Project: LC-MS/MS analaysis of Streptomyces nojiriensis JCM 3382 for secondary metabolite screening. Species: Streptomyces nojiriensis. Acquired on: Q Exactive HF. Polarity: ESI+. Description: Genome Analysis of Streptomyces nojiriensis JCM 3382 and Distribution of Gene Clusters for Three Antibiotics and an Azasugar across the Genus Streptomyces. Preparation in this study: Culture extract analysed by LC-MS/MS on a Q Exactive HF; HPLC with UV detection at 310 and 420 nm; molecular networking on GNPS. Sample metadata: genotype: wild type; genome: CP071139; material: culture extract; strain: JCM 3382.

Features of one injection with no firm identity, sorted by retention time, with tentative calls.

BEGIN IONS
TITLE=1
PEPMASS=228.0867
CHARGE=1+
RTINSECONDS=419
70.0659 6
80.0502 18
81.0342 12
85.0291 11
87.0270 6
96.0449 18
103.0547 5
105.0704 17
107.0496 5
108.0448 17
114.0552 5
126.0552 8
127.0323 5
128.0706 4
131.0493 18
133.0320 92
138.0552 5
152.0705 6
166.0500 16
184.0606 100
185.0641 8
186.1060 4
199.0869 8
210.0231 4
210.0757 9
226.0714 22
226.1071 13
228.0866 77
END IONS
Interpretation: Likely formula C10H13NO5 ([M+H]+, ion C10H14NO5+). Estimated probability 0.77.

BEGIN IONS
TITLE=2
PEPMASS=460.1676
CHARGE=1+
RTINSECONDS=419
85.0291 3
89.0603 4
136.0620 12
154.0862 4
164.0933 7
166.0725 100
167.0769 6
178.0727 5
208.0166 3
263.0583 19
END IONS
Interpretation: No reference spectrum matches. Formula: undetermined. Mass differences fit C12H20O10 to 136.0620. Fragments with one fitting formula: 166.0725 C6H8N5O+, 164.0933 C7H10N5+, 136.0620 C5H6N5+.

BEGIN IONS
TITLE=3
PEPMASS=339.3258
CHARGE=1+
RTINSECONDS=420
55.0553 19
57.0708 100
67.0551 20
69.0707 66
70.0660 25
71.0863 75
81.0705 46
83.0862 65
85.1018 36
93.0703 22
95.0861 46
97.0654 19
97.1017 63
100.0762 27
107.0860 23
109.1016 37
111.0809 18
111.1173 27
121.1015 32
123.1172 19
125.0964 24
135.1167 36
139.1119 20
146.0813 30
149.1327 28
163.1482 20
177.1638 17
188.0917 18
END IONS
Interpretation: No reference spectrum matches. Formula: undetermined. Fragments with one fitting formula: 135.1167 C10H15+, 121.1015 C9H13+, 109.1016 C8H13+, 97.1017 C7H13+, 95.0861 C7H11+, 85.1018 C6H13+, 83.0862 C6H11+, 81.0705 C6H9+.

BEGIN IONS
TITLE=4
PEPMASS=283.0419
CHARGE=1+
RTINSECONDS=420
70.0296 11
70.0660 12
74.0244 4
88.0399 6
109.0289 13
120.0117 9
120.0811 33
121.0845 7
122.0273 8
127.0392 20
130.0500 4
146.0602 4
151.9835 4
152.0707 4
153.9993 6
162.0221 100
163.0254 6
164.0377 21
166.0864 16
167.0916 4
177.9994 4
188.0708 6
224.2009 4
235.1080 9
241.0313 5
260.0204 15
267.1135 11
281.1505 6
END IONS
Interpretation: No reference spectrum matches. Formula candidates: C8H15N2O5S2+ (61% of fragment height). The first would be C8H14N2O5S2 as [M+H]+. Fragments with one fitting formula: 127.0392 C6H7O3+, 109.0289 C6H5O2+.

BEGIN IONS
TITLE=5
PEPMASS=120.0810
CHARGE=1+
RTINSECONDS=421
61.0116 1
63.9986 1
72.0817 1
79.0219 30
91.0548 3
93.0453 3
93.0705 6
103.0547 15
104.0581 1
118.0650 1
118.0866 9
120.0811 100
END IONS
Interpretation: The ion is C8H10N+.

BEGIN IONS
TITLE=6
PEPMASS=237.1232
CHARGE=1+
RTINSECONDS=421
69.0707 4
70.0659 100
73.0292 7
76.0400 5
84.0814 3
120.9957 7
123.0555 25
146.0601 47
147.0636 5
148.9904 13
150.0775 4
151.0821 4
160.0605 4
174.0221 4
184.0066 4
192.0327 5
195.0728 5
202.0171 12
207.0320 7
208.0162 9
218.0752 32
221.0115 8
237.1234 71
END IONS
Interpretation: Tentative composition C12H17N2O3+. Estimated probability 0.76.

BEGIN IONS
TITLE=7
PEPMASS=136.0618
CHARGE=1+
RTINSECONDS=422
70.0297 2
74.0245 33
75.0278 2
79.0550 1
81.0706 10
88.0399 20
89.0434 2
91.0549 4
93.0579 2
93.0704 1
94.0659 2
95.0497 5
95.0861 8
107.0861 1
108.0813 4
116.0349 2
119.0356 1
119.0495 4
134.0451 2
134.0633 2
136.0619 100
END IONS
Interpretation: Tentative composition C5H6N5+. This spectrum alone may not be enough to confirm it.

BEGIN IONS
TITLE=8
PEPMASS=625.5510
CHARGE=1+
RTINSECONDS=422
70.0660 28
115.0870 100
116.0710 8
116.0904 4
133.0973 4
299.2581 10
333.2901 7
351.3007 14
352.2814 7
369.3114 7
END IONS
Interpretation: Tentatively CCCCCCCCCCCCCCCC(=O)OC(CCCCCCCCCCCCC)CC(=O)NC(CCCN)C(=O)O or a related isomer (C37H72N2O5, [M+H]+). Estimated probability 0.52.
Ranked candidates for C37H72N2O5 [M+H]+: CCCCCCCCCCCCCCCC(=O)OC(CCCCCCCCCCCCC)CC(=O)NC(CCCN)C(=O)O (0.42) | CCCCCCCCCCCCCCCC(=O)OC(CCCCCCCC)CCCCCCC(=O)NC(CCCN)C(=O)O (0.04) | none of these (0.54)

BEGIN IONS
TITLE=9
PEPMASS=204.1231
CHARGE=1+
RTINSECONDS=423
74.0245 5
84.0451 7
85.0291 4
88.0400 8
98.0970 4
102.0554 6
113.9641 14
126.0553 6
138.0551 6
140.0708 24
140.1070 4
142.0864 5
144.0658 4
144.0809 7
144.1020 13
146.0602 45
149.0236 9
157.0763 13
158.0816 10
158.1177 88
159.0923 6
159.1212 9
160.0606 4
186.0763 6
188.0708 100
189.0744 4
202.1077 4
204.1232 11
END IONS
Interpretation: The ion is C9H18NO4+. Much of the strong signal is not assigned to this ion.

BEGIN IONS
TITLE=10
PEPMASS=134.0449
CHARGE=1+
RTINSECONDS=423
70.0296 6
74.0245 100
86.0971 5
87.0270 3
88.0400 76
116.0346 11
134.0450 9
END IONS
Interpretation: [M+H]+ of C4H7NO4; probably Aspartic acid, NC(CC(=O)O)C(=O)O or a near isomer. Estimated probability 0.85.
Ranked candidates for C4H7NO4 [M+H]+: Aspartic acid, NC(CC(=O)O)C(=O)O (0.48) | none of these (0.52)

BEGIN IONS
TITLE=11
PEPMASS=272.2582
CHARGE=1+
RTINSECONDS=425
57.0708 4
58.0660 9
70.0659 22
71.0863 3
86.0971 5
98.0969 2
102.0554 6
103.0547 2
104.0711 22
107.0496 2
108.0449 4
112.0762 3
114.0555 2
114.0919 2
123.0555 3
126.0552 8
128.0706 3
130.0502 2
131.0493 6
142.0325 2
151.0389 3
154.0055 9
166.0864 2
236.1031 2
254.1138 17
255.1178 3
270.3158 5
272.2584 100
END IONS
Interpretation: Likely formula C16H33NO2 ([M+H]+, ion C16H34NO2+). Estimated probability 0.86.
Ranked candidates for C16H33NO2 [M+H]+: delmopinol, CCCC(CCC)CCCC1COCCN1CCO (0.47) | 2-(Dodecyldimethylammonio)acetate, CCCCCCCCCCCC[N+](C)(C)CC(=O)[O-] (0.04) | none of these (0.49)

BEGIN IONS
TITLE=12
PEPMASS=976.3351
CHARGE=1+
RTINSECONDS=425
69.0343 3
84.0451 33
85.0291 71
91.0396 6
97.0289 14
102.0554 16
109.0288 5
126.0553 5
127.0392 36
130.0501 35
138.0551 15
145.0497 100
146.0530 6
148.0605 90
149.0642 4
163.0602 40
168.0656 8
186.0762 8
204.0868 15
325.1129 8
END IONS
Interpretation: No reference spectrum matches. Formula: undetermined. Fragments with one fitting formula: 148.0605 C5H10NO4+, 145.0497 C6H9O4+, 138.0551 C7H8NO2+, 130.0501 C5H8NO3+, 127.0392 C6H7O3+, 102.0554 C4H8NO2+, 85.0291 C4H5O2+, 84.0451 C4H6NO+. Often a marker: 84.0451 (glutamate or glutamine fragment); isomers are possible.

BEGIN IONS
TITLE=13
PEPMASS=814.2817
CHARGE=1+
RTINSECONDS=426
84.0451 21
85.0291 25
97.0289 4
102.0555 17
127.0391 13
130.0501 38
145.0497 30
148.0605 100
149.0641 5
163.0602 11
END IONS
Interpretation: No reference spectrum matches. Formula: undetermined. Fragments with one fitting formula: 148.0605 C5H10NO4+, 145.0497 C6H9O4+, 130.0501 C5H8NO3+, 127.0391 C6H7O3+, 102.0555 C4H8NO2+, 85.0291 C4H5O2+, 84.0451 C4H6NO+. Often a marker: 84.0451 (glutamate or glutamine fragment); isomers are possible.

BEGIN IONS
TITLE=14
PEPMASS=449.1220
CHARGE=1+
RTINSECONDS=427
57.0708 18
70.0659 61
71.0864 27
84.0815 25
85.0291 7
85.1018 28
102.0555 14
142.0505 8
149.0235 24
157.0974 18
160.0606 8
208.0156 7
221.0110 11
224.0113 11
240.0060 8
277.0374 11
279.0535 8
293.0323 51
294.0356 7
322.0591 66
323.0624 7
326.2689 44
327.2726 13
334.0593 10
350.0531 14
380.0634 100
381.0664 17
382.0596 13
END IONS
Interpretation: Tentative composition C20H22ClN4O6+. Estimated probability 0.59.

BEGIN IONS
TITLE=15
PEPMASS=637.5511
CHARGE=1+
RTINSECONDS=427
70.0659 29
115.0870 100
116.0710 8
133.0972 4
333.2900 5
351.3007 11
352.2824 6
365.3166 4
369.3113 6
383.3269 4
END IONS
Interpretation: Likely formula C38H72N2O5 ([M+H]+, ion C38H73N2O5+). Likely class: Carboxylic acids and derivatives. Estimated probability 0.92.
Ranked candidates for C38H72N2O5 [M+H]+: CCCCCCCCC=CCCCCCCCC(=O)OC(CCCCCCC)CCCCCCC(=O)NC(CCCN)C(=O)O (0.12) | CCCCCCC=CCCCCCCCC(=O)OC(CCCCCCCC)CCCCCCCC(=O)NC(CCCN)C(=O)O (0.04) | CCCCCCCCC=CCCCCCCCC(=O)OC(CCCCCCCCCCCC)CC(=O)NC(CCCN)C(=O)O (in silico) (0.04) | CCCCCCCCC=CCCCCCCCCCC(=O)OC(CCCCCC)CCCCCC(=O)NC(CCCN)C(=O)O (0.03) | none of these (0.77)

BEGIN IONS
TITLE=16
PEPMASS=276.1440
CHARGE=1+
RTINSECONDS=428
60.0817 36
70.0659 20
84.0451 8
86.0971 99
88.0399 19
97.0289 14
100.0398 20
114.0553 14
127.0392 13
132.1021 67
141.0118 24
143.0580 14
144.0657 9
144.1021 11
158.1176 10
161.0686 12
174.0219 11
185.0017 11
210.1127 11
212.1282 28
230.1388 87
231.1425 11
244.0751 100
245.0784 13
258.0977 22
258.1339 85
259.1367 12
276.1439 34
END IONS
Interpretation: Likely formula C12H21NO6 ([M+H]+, ion C12H22NO6+). Estimated probability 0.80.

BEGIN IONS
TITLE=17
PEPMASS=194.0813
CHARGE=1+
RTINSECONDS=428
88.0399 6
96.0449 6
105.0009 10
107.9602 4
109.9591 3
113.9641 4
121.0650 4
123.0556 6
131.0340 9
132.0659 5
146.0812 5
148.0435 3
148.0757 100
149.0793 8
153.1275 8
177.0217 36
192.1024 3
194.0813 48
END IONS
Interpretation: Likely formula C10H11NO3 ([M+H]+, ion C10H12NO3+). Estimated probability 0.82.

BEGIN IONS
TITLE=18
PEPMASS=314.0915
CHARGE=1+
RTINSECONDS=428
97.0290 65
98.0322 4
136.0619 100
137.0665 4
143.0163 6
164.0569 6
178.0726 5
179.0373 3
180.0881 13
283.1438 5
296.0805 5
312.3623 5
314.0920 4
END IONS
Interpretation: Likely formula C11H15N5O4S ([M+H]+, ion C11H16N5O4S+). Likely class: 5'-deoxyribonucleosides. Estimated probability 0.96.
Ranked candidates for C11H15N5O4S [M+H]+: 5'-Deoxy-5'-(methylsulfinyl)adenosine, C[S+]([O-])CC1OC(n2cnc3c(N)ncnc32)C(O)C1O (0.30) | none of these (0.70)

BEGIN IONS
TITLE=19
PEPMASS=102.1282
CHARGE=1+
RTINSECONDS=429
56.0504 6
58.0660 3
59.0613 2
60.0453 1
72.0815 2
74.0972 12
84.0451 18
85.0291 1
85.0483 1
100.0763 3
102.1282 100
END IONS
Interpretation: The ion is C6H16N+.
